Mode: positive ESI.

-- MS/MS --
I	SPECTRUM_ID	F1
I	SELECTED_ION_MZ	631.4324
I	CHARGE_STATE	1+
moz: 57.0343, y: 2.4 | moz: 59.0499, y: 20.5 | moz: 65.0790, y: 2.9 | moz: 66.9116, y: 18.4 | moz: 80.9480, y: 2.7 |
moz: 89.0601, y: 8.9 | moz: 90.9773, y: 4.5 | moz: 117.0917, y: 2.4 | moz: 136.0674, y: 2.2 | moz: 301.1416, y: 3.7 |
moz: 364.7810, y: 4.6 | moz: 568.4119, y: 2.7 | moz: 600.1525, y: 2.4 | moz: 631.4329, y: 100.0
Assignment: Best ion formula, uncertain: C34H64O8P+. Another ion of the same compound would help confirm this. Estimated probability 0.52. Observed at 54.3 min.

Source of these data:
Source: Vulcanidas insolatus
Instrument: Q Exactive
Preparation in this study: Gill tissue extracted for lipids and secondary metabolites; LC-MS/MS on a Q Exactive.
Material: gill tissue
Study: Bathymodiolus comp
Keywords: metabolomics
